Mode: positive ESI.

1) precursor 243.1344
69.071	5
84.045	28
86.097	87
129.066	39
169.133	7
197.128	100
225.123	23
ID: Likely formula C11H18N2O4 ([M+H]+, ion C11H19N2O4+). Likely class: Carboxylic acids and derivatives. (p = 0.84). RT 659 s.
Candidates for C11H18N2O4 [M+H]+, with the chance of each: 7% 3-(5-butan-2-yl-3,6-dioxopiperazin-2-yl)propanoic acid, CCC(C)C1NC(=O)C(CCC(=O)O)NC1=O; 6% PyroglutamylIsoleucine, CCC(C)C(NC(=O)C1CCC(=O)N1)C(=O)O; 5% Pyroglutamylleucine, CC(C)CC(NC(=O)C1CCC(=O)N1)C(=O)O; 82% other
Peak formulas, by exact mass: 69.071: C5H9+; 84.045: C4H6NO+; 86.097: C5H12N+; 129.066: C5H9N2O2+; 169.133: C9H17N2O+ (loss of C2H2O3); 197.128: C10H17N2O2+ (loss of CH2O2); 225.123: C11H17N2O3+ (loss of H2O)

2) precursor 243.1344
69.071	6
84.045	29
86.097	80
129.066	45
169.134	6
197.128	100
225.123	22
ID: Likely formula C11H18N2O4 ([M+H]+, ion C11H19N2O4+). Likely class: Carboxylic acids and derivatives. (p = 0.84). RT 665 s.
Candidates for C11H18N2O4 [M+H]+, with the chance of each: 7% 3-(5-butan-2-yl-3,6-dioxopiperazin-2-yl)propanoic acid, CCC(C)C1NC(=O)C(CCC(=O)O)NC1=O; 6% PyroglutamylIsoleucine, CCC(C)C(NC(=O)C1CCC(=O)N1)C(=O)O; 5% Pyroglutamylleucine, CC(C)CC(NC(=O)C1CCC(=O)N1)C(=O)O; 82% other
Peak formulas, by exact mass: 69.071: C5H9+; 84.045: C4H6NO+; 86.097: C5H12N+; 129.066: C5H9N2O2+; 169.134: C9H17N2O+ (loss of C2H2O3); 197.128: C10H17N2O2+ (loss of CH2O2); 225.123: C11H17N2O3+ (loss of H2O)

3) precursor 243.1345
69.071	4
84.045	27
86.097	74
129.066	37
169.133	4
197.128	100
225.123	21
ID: Likely formula C11H18N2O4 ([M+H]+, ion C11H19N2O4+). Likely class: Carboxylic acids and derivatives. (p = 0.84). RT 662 s.
Candidates for C11H18N2O4 [M+H]+, with the chance of each: 7% 3-(5-butan-2-yl-3,6-dioxopiperazin-2-yl)propanoic acid, CCC(C)C1NC(=O)C(CCC(=O)O)NC1=O; 6% PyroglutamylIsoleucine, CCC(C)C(NC(=O)C1CCC(=O)N1)C(=O)O; 5% Pyroglutamylleucine, CC(C)CC(NC(=O)C1CCC(=O)N1)C(=O)O; 82% other
Peak formulas, by exact mass: 69.071: C5H9+; 84.045: C4H6NO+; 86.097: C5H12N+; 129.066: C5H9N2O2+; 169.133: C9H17N2O+ (loss of C2H2O3); 197.128: C10H17N2O2+ (loss of CH2O2); 225.123: C11H17N2O3+ (loss of H2O)

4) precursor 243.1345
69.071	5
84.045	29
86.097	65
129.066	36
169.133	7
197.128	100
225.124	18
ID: Likely formula C11H18N2O4 ([M+H]+, ion C11H19N2O4+). Likely class: Carboxylic acids and derivatives. (p = 0.84). RT 660 s.
Candidates for C11H18N2O4 [M+H]+, with the chance of each: 7% 3-(5-butan-2-yl-3,6-dioxopiperazin-2-yl)propanoic acid, CCC(C)C1NC(=O)C(CCC(=O)O)NC1=O; 6% PyroglutamylIsoleucine, CCC(C)C(NC(=O)C1CCC(=O)N1)C(=O)O; 5% Pyroglutamylleucine, CC(C)CC(NC(=O)C1CCC(=O)N1)C(=O)O; 82% other
Peak formulas, by exact mass: 69.071: C5H9+; 84.045: C4H6NO+; 86.097: C5H12N+; 129.066: C5H9N2O2+; 169.133: C9H17N2O+ (loss of C2H2O3); 197.128: C10H17N2O2+ (loss of CH2O2); 225.124: C11H17N2O3+ (loss of H2O)

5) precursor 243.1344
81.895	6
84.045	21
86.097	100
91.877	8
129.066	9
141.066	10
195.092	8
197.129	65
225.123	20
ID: Likely formula C11H18N2O4 ([M+H]+, ion C11H19N2O4+). (p = 0.83). RT 686 s.
Candidates for C11H18N2O4 [M+H]+, with the chance of each: 7% 3-(5-butan-2-yl-3,6-dioxopiperazin-2-yl)propanoic acid, CCC(C)C1NC(=O)C(CCC(=O)O)NC1=O; 6% PyroglutamylIsoleucine, CCC(C)C(NC(=O)C1CCC(=O)N1)C(=O)O; 5% Pyroglutamylleucine, CC(C)CC(NC(=O)C1CCC(=O)N1)C(=O)O; 82% other
Peak formulas, by exact mass: 84.045: C4H6NO+; 86.097: C5H12N+; 129.066: C5H9N2O2+; 141.066: C6H9N2O2+; 197.129: C10H17N2O2+ (loss of CH2O2); 225.123: C11H17N2O3+ (loss of H2O)

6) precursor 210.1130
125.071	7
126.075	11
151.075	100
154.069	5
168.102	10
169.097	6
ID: Likely N-[2-(4-hydroxy-3-methoxyphenyl)ethyl]acetamide, COc1cc(CCNC(C)=O)ccc1O or a close isomer (C11H15NO3, [M+H]+). (p = 0.73). RT 691 s.
Candidates for C11H15NO3 [M+H]+, with the chance of each: 16% N-[2-(4-hydroxy-3-methoxyphenyl)ethyl]acetamide, COc1cc(CCNC(C)=O)ccc1O; 10% N-[2-(3-hydroxy-4-methoxyphenyl)ethyl]acetamide, COc1ccc(CCNC(C)=O)cc1O; 4% [4-(2-aminoethyl)-2-methoxyphenyl] acetate, COc1cc(CCN)ccc1OC(C)=O; 70% other
Peak formulas, by exact mass: 151.075: C9H11O2+ (loss of C2H5NO); 168.102: C9H14NO2+ (loss of C2H2O)

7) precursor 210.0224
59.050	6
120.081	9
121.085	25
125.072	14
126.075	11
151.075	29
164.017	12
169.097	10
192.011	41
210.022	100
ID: Likely formula C9H7NO3S ([M+H]+, ion C9H8NO3S+). RT 734 s.

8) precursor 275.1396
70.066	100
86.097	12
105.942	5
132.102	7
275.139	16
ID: Likely formula C15H18N2O3 ([M+H]+, ion C15H19N2O3+). (p = 0.87). RT 697 s.
Peak formulas, by exact mass: 70.066: C4H8N+; 86.097: C5H12N+; 132.102: C6H14NO2+; 275.139: C15H19N2O3+ precursor

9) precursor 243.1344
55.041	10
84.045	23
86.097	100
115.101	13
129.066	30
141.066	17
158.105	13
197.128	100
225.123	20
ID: Likely formula C11H18N2O4 ([M+H]+, ion C11H19N2O4+). Likely class: Carboxylic acids and derivatives. (p = 0.83). RT 679 s.
Candidates for C11H18N2O4 [M+H]+, with the chance of each: 7% 3-(5-butan-2-yl-3,6-dioxopiperazin-2-yl)propanoic acid, CCC(C)C1NC(=O)C(CCC(=O)O)NC1=O; 6% PyroglutamylIsoleucine, CCC(C)C(NC(=O)C1CCC(=O)N1)C(=O)O; 5% Pyroglutamylleucine, CC(C)CC(NC(=O)C1CCC(=O)N1)C(=O)O; 82% other
Peak formulas, by exact mass: 84.045: C4H6NO+; 86.097: C5H12N+; 129.066: C5H9N2O2+; 141.066: C6H9N2O2+; 197.128: C10H17N2O2+ (loss of CH2O2); 225.123: C11H17N2O3+ (loss of H2O)

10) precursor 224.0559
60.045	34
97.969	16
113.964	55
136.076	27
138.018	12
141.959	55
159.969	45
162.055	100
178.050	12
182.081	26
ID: Ion formula C10H10NO5+; adduct and structure open. Some main peaks are unassigned, so the spectrum may be mixed. RT 720 s.

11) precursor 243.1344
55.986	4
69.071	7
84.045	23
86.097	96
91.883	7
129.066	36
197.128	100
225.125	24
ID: Likely formula C11H18N2O4 ([M+H]+, ion C11H19N2O4+). Likely class: Carboxylic acids and derivatives. (p = 0.84). RT 674 s.
Candidates for C11H18N2O4 [M+H]+, with the chance of each: 7% 3-(5-butan-2-yl-3,6-dioxopiperazin-2-yl)propanoic acid, CCC(C)C1NC(=O)C(CCC(=O)O)NC1=O; 6% PyroglutamylIsoleucine, CCC(C)C(NC(=O)C1CCC(=O)N1)C(=O)O; 5% Pyroglutamylleucine, CC(C)CC(NC(=O)C1CCC(=O)N1)C(=O)O; 82% other
Peak formulas, by exact mass: 69.071: C5H9+; 84.045: C4H6NO+; 86.097: C5H12N+; 129.066: C5H9N2O2+; 197.128: C10H17N2O2+ (loss of CH2O2)

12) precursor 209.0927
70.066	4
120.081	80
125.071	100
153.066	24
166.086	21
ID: [M+H]+ of C10H12N2O3; best candidate, uncertain: N-carbamoylphenylalanine, NC(=O)NC(Cc1ccccc1)C(=O)O. Likely class: Carboxylic acids and derivatives. (p = 0.68). RT 732 s.
Candidates for C10H12N2O3 [M+H]+, with the chance of each: 68% N-carbamoylphenylalanine, NC(=O)NC(Cc1ccccc1)C(=O)O; 32% other
Peak formulas, by exact mass: 70.066: C4H8N+; 120.081: C8H10N+ (loss of C2H3NO3); 125.071: C6H9N2O+ (loss of C4H4O2); 153.066: C7H9N2O2+ (loss of C3H4O); 166.086: C9H12NO2+ (loss of HNCO)

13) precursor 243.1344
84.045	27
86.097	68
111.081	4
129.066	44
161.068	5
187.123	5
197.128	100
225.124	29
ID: Likely formula C11H18N2O4 ([M+H]+, ion C11H19N2O4+). Likely class: Carboxylic acids and derivatives. (p = 0.84). RT 654 s.
Candidates for C11H18N2O4 [M+H]+, with the chance of each: 7% 3-(5-butan-2-yl-3,6-dioxopiperazin-2-yl)propanoic acid, CCC(C)C1NC(=O)C(CCC(=O)O)NC1=O; 6% PyroglutamylIsoleucine, CCC(C)C(NC(=O)C1CCC(=O)N1)C(=O)O; 5% Pyroglutamylleucine, CC(C)CC(NC(=O)C1CCC(=O)N1)C(=O)O; 82% other
Peak formulas, by exact mass: 84.045: C4H6NO+; 86.097: C5H12N+; 111.081: C7H11O+; 129.066: C5H9N2O2+; 197.128: C10H17N2O2+ (loss of CH2O2); 225.124: C11H17N2O3+ (loss of H2O)

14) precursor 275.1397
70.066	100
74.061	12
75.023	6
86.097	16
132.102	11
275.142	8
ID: Likely formula C15H18N2O3 ([M+H]+, ion C15H19N2O3+). (p = 0.86). RT 693 s.
Peak formulas, by exact mass: 70.066: C4H8N+; 86.097: C5H12N+; 132.102: C6H14NO2+; 275.142: C15H19N2O3+ precursor

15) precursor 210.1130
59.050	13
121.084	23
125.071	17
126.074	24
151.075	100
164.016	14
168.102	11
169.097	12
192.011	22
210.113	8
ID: Likely N-[2-(4-hydroxy-3-methoxyphenyl)ethyl]acetamide, COc1cc(CCNC(C)=O)ccc1O or a close isomer (C11H15NO3, [M+H]+). (p = 0.71). RT 729 s.
Candidates for C11H15NO3 [M+H]+, with the chance of each: 9% N-[2-(4-hydroxy-3-methoxyphenyl)ethyl]acetamide, COc1cc(CCNC(C)=O)ccc1O; 9% N-[2-(3-hydroxy-4-methoxyphenyl)ethyl]acetamide, COc1ccc(CCNC(C)=O)cc1O; 4% [4-(2-aminoethyl)-2-methoxyphenyl] acetate, COc1cc(CCN)ccc1OC(C)=O; 78% other
Peak formulas, by exact mass: 59.050: C3H7O+; 151.075: C9H11O2+ (loss of C2H5NO); 168.102: C9H14NO2+ (loss of C2H2O); 210.113: C11H16NO3+ precursor

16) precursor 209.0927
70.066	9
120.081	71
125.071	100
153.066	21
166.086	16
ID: [M+H]+ of C10H12N2O3; best candidate, uncertain: N-carbamoylphenylalanine, NC(=O)NC(Cc1ccccc1)C(=O)O. Likely class: Carboxylic acids and derivatives. (p = 0.68). RT 729 s.
Candidates for C10H12N2O3 [M+H]+, with the chance of each: 68% N-carbamoylphenylalanine, NC(=O)NC(Cc1ccccc1)C(=O)O; 32% other
Peak formulas, by exact mass: 70.066: C4H8N+; 120.081: C8H10N+ (loss of C2H3NO3); 125.071: C6H9N2O+ (loss of C4H4O2); 153.066: C7H9N2O2+ (loss of C3H4O); 166.086: C9H12NO2+ (loss of HNCO)

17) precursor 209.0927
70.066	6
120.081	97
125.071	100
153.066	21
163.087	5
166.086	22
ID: [M+H]+ of C10H12N2O3; best candidate, uncertain: N-carbamoylphenylalanine, NC(=O)NC(Cc1ccccc1)C(=O)O. (p = 0.69). RT 733 s.
Candidates for C10H12N2O3 [M+H]+, with the chance of each: 69% N-carbamoylphenylalanine, NC(=O)NC(Cc1ccccc1)C(=O)O; 31% other
Peak formulas, by exact mass: 70.066: C4H8N+; 120.081: C8H10N+ (loss of C2H3NO3); 125.071: C6H9N2O+ (loss of C4H4O2); 153.066: C7H9N2O2+ (loss of C3H4O); 163.087: C9H11N2O+ (loss of CH2O2); 166.086: C9H12NO2+ (loss of HNCO)

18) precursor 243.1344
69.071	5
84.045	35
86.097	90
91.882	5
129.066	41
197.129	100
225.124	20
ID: Likely formula C11H18N2O4 ([M+H]+, ion C11H19N2O4+). Likely class: Carboxylic acids and derivatives. (p = 0.84). RT 656 s.
Candidates for C11H18N2O4 [M+H]+, with the chance of each: 7% 3-(5-butan-2-yl-3,6-dioxopiperazin-2-yl)propanoic acid, CCC(C)C1NC(=O)C(CCC(=O)O)NC1=O; 6% PyroglutamylIsoleucine, CCC(C)C(NC(=O)C1CCC(=O)N1)C(=O)O; 5% Pyroglutamylleucine, CC(C)CC(NC(=O)C1CCC(=O)N1)C(=O)O; 82% other
Peak formulas, by exact mass: 69.071: C5H9+; 84.045: C4H6NO+; 86.097: C5H12N+; 129.066: C5H9N2O2+; 197.129: C10H17N2O2+ (loss of CH2O2); 225.124: C11H17N2O3+ (loss of H2O)

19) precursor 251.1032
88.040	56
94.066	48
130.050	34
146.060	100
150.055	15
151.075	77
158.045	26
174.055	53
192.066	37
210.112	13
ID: Likely 2-acetamido-4-(2-aminophenyl)-4-oxobutanoic acid, CC(=O)NC(CC(=O)c1ccccc1N)C(=O)O (C12H14N2O4, [M+H]+). Likely class: Organooxygen compounds. (p = 0.86). RT 717 s.
Candidates for C12H14N2O4 [M+H]+, with the chance of each: 86% 2-acetamido-4-(2-aminophenyl)-4-oxobutanoic acid, CC(=O)NC(CC(=O)c1ccccc1N)C(=O)O; 14% other
Peak formulas, by exact mass: 88.040: C3H6NO2+; 94.066: C6H8N+; 130.050: C5H8NO3+; 146.060: C9H8NO+; 150.055: C8H8NO2+; 151.075: C9H11O2+; 158.045: C6H8NO4+ (loss of C6H7N); 174.055: C10H8NO2+ (loss of C2H7NO2); 192.066: C10H10NO3+ (loss of C2H5NO)

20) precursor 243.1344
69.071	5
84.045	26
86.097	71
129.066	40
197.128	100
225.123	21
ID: Likely formula C11H18N2O4 ([M+H]+, ion C11H19N2O4+). Likely class: Carboxylic acids and derivatives. (p = 0.84). RT 669 s.
Candidates for C11H18N2O4 [M+H]+, with the chance of each: 7% 3-(5-butan-2-yl-3,6-dioxopiperazin-2-yl)propanoic acid, CCC(C)C1NC(=O)C(CCC(=O)O)NC1=O; 6% PyroglutamylIsoleucine, CCC(C)C(NC(=O)C1CCC(=O)N1)C(=O)O; 5% Pyroglutamylleucine, CC(C)CC(NC(=O)C1CCC(=O)N1)C(=O)O; 82% other
Peak formulas, by exact mass: 69.071: C5H9+; 84.045: C4H6NO+; 86.097: C5H12N+; 129.066: C5H9N2O2+; 197.128: C10H17N2O2+ (loss of CH2O2); 225.123: C11H17N2O3+ (loss of H2O)

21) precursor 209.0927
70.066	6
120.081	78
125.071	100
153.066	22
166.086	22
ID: [M+H]+ of C10H12N2O3; best candidate, uncertain: N-carbamoylphenylalanine, NC(=O)NC(Cc1ccccc1)C(=O)O. (p = 0.69). RT 731 s.
Candidates for C10H12N2O3 [M+H]+, with the chance of each: 69% N-carbamoylphenylalanine, NC(=O)NC(Cc1ccccc1)C(=O)O; 31% other
Peak formulas, by exact mass: 70.066: C4H8N+; 120.081: C8H10N+ (loss of C2H3NO3); 125.071: C6H9N2O+ (loss of C4H4O2); 153.066: C7H9N2O2+ (loss of C3H4O); 166.086: C9H12NO2+ (loss of HNCO)

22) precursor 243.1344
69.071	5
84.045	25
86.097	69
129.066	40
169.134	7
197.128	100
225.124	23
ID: Likely formula C11H18N2O4 ([M+H]+, ion C11H19N2O4+). Likely class: Carboxylic acids and derivatives. (p = 0.84). RT 653 s.
Candidates for C11H18N2O4 [M+H]+, with the chance of each: 7% 3-(5-butan-2-yl-3,6-dioxopiperazin-2-yl)propanoic acid, CCC(C)C1NC(=O)C(CCC(=O)O)NC1=O; 6% PyroglutamylIsoleucine, CCC(C)C(NC(=O)C1CCC(=O)N1)C(=O)O; 5% Pyroglutamylleucine, CC(C)CC(NC(=O)C1CCC(=O)N1)C(=O)O; 82% other
Peak formulas, by exact mass: 69.071: C5H9+; 84.045: C4H6NO+; 86.097: C5H12N+; 129.066: C5H9N2O2+; 169.134: C9H17N2O+ (loss of C2H2O3); 197.128: C10H17N2O2+ (loss of CH2O2); 225.124: C11H17N2O3+ (loss of H2O)

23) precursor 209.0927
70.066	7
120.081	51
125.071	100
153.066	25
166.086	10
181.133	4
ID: [M+H]+ of C10H12N2O3; best candidate, uncertain: N-carbamoylphenylalanine, NC(=O)NC(Cc1ccccc1)C(=O)O. Likely class: Carboxylic acids and derivatives. (p = 0.67). RT 726 s.
Candidates for C10H12N2O3 [M+H]+, with the chance of each: 67% N-carbamoylphenylalanine, NC(=O)NC(Cc1ccccc1)C(=O)O; 33% other
Peak formulas, by exact mass: 70.066: C4H8N+; 120.081: C8H10N+ (loss of C2H3NO3); 125.071: C6H9N2O+ (loss of C4H4O2); 153.066: C7H9N2O2+ (loss of C3H4O); 166.086: C9H12NO2+ (loss of HNCO)

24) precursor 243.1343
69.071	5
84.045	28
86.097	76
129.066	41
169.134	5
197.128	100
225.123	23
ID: Likely formula C11H18N2O4 ([M+H]+, ion C11H19N2O4+). Likely class: Carboxylic acids and derivatives. (p = 0.84). RT 666 s.
Candidates for C11H18N2O4 [M+H]+, with the chance of each: 7% 3-(5-butan-2-yl-3,6-dioxopiperazin-2-yl)propanoic acid, CCC(C)C1NC(=O)C(CCC(=O)O)NC1=O; 6% PyroglutamylIsoleucine, CCC(C)C(NC(=O)C1CCC(=O)N1)C(=O)O; 5% Pyroglutamylleucine, CC(C)CC(NC(=O)C1CCC(=O)N1)C(=O)O; 82% other
Peak formulas, by exact mass: 69.071: C5H9+; 84.045: C4H6NO+; 86.097: C5H12N+; 129.066: C5H9N2O2+; 169.134: C9H17N2O+ (loss of C2H2O3); 197.128: C10H17N2O2+ (loss of CH2O2); 225.123: C11H17N2O3+ (loss of H2O)

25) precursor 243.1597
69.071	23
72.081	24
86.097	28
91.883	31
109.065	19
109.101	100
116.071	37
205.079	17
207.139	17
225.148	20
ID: Precursor loses H2O to 225.148, 2 H2O to 207.139. Low-mass fragments fit 109.101 C8H13+, 109.065 C7H9O+, 86.097 C5H12N+. Often a marker: 86.097 (leucine or isoleucine immonium); isomers are possible. No confident formula. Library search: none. RT 731 s.

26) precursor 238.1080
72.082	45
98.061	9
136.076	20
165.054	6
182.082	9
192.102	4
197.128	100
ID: Likely formula C12H15NO4 ([M+H]+, ion C12H16NO4+). Some main peaks are unassigned, so the spectrum may be mixed. RT 658 s.

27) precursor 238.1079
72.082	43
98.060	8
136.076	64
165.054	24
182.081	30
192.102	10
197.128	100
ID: Likely formula C12H15NO4 ([M+H]+, ion C12H16NO4+). Likely class: Carboxylic acids and derivatives. (p = 0.97). RT 655 s.
Candidates for C12H15NO4 [M+H]+, with the chance of each: 20% 3-(4-hydroxyphenyl)-2-(propanoylamino)propanoic acid, CCC(=O)NC(Cc1ccc(O)cc1)C(=O)O; 80% other
Peak formulas, by exact mass: 72.082: C4H10N+; 98.060: C5H8NO+; 136.076: C8H10NO+; 165.054: C9H9O3+ (loss of C3H7NO); 182.081: C9H12NO3+ (loss of C3H4O); 192.102: C11H14NO2+ (loss of CH2O2)

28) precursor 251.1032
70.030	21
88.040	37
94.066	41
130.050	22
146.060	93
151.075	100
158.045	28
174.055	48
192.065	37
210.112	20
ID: Likely 2-acetamido-4-(2-aminophenyl)-4-oxobutanoic acid, CC(=O)NC(CC(=O)c1ccccc1N)C(=O)O (C12H14N2O4, [M+H]+). Likely class: Organooxygen compounds. (p = 0.85). RT 718 s.
Candidates for C12H14N2O4 [M+H]+, with the chance of each: 85% 2-acetamido-4-(2-aminophenyl)-4-oxobutanoic acid, CC(=O)NC(CC(=O)c1ccccc1N)C(=O)O; 15% other
Peak formulas, by exact mass: 70.030: C3H4NO+; 88.040: C3H6NO2+; 94.066: C6H8N+; 130.050: C5H8NO3+; 146.060: C9H8NO+; 151.075: C9H11O2+; 158.045: C6H8NO4+ (loss of C6H7N); 174.055: C10H8NO2+ (loss of C2H7NO2); 192.065: C10H10NO3+ (loss of C2H5NO)

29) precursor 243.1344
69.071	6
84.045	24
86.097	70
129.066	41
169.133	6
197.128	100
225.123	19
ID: Likely formula C11H18N2O4 ([M+H]+, ion C11H19N2O4+). Likely class: Carboxylic acids and derivatives. (p = 0.84). RT 663 s.
Candidates for C11H18N2O4 [M+H]+, with the chance of each: 7% 3-(5-butan-2-yl-3,6-dioxopiperazin-2-yl)propanoic acid, CCC(C)C1NC(=O)C(CCC(=O)O)NC1=O; 6% PyroglutamylIsoleucine, CCC(C)C(NC(=O)C1CCC(=O)N1)C(=O)O; 5% Pyroglutamylleucine, CC(C)CC(NC(=O)C1CCC(=O)N1)C(=O)O; 82% other
Peak formulas, by exact mass: 69.071: C5H9+; 84.045: C4H6NO+; 86.097: C5H12N+; 129.066: C5H9N2O2+; 169.133: C9H17N2O+ (loss of C2H2O3); 197.128: C10H17N2O2+ (loss of CH2O2); 225.123: C11H17N2O3+ (loss of H2O)

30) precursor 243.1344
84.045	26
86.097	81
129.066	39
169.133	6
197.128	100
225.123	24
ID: Likely formula C11H18N2O4 ([M+H]+, ion C11H19N2O4+). Likely class: Carboxylic acids and derivatives. (p = 0.84). RT 672 s.
Candidates for C11H18N2O4 [M+H]+, with the chance of each: 7% 3-(5-butan-2-yl-3,6-dioxopiperazin-2-yl)propanoic acid, CCC(C)C1NC(=O)C(CCC(=O)O)NC1=O; 6% PyroglutamylIsoleucine, CCC(C)C(NC(=O)C1CCC(=O)N1)C(=O)O; 5% Pyroglutamylleucine, CC(C)CC(NC(=O)C1CCC(=O)N1)C(=O)O; 82% other
Peak formulas, by exact mass: 84.045: C4H6NO+; 86.097: C5H12N+; 129.066: C5H9N2O2+; 169.133: C9H17N2O+ (loss of C2H2O3); 197.128: C10H17N2O2+ (loss of CH2O2); 225.123: C11H17N2O3+ (loss of H2O)

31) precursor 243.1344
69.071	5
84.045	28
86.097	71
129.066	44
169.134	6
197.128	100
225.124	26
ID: Likely formula C11H18N2O4 ([M+H]+, ion C11H19N2O4+). Likely class: Carboxylic acids and derivatives. (p = 0.84). RT 671 s.
Candidates for C11H18N2O4 [M+H]+, with the chance of each: 7% 3-(5-butan-2-yl-3,6-dioxopiperazin-2-yl)propanoic acid, CCC(C)C1NC(=O)C(CCC(=O)O)NC1=O; 6% PyroglutamylIsoleucine, CCC(C)C(NC(=O)C1CCC(=O)N1)C(=O)O; 5% Pyroglutamylleucine, CC(C)CC(NC(=O)C1CCC(=O)N1)C(=O)O; 82% other
Peak formulas, by exact mass: 84.045: C4H6NO+; 86.097: C5H12N+; 129.066: C5H9N2O2+; 169.134: C9H17N2O+ (loss of C2H2O3); 197.128: C10H17N2O2+ (loss of CH2O2); 225.124: C11H17N2O3+ (loss of H2O)

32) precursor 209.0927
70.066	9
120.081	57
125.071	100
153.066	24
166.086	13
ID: [M+H]+ of C10H12N2O3; best candidate, uncertain: N-carbamoylphenylalanine, NC(=O)NC(Cc1ccccc1)C(=O)O. Likely class: Carboxylic acids and derivatives. (p = 0.67). RT 728 s.
Candidates for C10H12N2O3 [M+H]+, with the chance of each: 67% N-carbamoylphenylalanine, NC(=O)NC(Cc1ccccc1)C(=O)O; 33% other
Peak formulas, by exact mass: 70.066: C4H8N+; 120.081: C8H10N+ (loss of C2H3NO3); 125.071: C6H9N2O+ (loss of C4H4O2); 153.066: C7H9N2O2+ (loss of C3H4O); 166.086: C9H12NO2+ (loss of HNCO)

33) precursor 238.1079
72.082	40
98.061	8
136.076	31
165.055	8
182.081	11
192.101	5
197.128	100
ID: Likely formula C12H15NO4 ([M+H]+, ion C12H16NO4+). Some main peaks are unassigned, so the spectrum may be mixed. RT 656 s.

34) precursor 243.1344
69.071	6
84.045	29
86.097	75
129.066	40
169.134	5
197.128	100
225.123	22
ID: Likely formula C11H18N2O4 ([M+H]+, ion C11H19N2O4+). (p = 0.84). RT 668 s.
Candidates for C11H18N2O4 [M+H]+, with the chance of each: 7% 3-(5-butan-2-yl-3,6-dioxopiperazin-2-yl)propanoic acid, CCC(C)C1NC(=O)C(CCC(=O)O)NC1=O; 6% PyroglutamylIsoleucine, CCC(C)C(NC(=O)C1CCC(=O)N1)C(=O)O; 5% Pyroglutamylleucine, CC(C)CC(NC(=O)C1CCC(=O)N1)C(=O)O; 82% other
Peak formulas, by exact mass: 69.071: C5H9+; 84.045: C4H6NO+; 86.097: C5H12N+; 129.066: C5H9N2O2+; 169.134: C9H17N2O+ (loss of C2H2O3); 197.128: C10H17N2O2+ (loss of CH2O2); 225.123: C11H17N2O3+ (loss of H2O)

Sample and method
Sample origin: Streptomyces coelicolor
Instrument: Diones UltiMate 3000
Preparation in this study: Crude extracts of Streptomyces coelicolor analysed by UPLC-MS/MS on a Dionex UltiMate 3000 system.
Project: Streptomyces data August 2019
Repository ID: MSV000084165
